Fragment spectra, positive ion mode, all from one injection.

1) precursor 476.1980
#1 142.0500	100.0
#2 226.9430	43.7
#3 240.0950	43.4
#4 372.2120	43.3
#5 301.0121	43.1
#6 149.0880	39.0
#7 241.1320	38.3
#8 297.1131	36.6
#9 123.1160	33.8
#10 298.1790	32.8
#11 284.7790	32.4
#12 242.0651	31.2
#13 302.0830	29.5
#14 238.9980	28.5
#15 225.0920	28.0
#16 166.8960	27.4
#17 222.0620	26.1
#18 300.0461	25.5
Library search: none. No formula scored well. Observed at 2503 s.

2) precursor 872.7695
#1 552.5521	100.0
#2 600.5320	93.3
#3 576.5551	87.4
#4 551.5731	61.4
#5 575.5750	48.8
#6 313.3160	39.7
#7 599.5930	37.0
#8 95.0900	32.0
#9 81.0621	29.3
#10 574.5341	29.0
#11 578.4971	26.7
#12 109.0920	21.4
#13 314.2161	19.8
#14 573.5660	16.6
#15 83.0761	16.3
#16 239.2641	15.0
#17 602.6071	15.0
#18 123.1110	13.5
Best ion formula, uncertain: C55H102NO6+. Observed at 2502 s.

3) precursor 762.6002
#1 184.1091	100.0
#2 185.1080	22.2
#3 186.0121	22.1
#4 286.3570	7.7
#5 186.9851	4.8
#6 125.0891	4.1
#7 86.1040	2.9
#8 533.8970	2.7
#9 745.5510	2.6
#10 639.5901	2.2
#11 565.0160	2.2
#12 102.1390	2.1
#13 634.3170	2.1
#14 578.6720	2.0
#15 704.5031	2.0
Best ion formula, uncertain: C42H85NO8P+. Estimated probability 0.87. Observed at 2502 s.
Peak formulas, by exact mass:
- 184.1091: C6H19NO3P+

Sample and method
Organism or sample type: Homo sapiens
Acquired on: Orbitrap Eclipse
Study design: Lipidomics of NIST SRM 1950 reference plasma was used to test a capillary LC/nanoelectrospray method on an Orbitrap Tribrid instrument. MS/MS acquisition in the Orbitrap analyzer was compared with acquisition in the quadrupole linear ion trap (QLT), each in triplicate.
Method: MS/MS in quadrupole linear ion trap
Material: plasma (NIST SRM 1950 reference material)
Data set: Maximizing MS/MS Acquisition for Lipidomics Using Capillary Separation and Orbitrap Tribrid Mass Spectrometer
Keywords: lipidomics, nanoLC, tribrid instrument
